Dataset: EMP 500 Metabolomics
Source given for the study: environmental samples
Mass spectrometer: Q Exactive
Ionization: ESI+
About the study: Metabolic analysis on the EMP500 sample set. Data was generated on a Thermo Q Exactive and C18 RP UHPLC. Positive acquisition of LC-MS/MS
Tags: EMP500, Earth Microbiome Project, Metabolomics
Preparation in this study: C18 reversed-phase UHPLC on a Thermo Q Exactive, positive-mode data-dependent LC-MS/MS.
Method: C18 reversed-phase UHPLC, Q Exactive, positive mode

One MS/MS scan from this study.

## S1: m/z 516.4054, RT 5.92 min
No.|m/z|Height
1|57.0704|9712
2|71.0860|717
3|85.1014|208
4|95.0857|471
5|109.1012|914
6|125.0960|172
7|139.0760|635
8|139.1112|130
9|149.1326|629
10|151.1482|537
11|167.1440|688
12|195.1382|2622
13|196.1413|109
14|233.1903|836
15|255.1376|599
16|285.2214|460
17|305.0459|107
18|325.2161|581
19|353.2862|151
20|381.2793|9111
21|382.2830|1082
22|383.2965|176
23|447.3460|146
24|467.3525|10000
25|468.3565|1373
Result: C32H54NO4+; most likely C32H50O4 as [M+NH4]+. No structure assigned.
Peak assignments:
- m/z 467.3525 C31H47O3+
- m/z 285.2214 C20H29O+
- m/z 255.1376 C17H19O2+
- m/z 233.1903 C16H25O+
- m/z 195.1382 C12H19O2+
- m/z 167.1440 C11H19O+
- m/z 151.1482 C11H19+
- m/z 149.1326 C11H17+
- m/z 139.0760 C8H11O2+
- m/z 109.1012 C8H13+
- m/z 95.0857 C7H11+
- m/z 71.0860 C5H11+
- m/z 57.0704 C4H9+
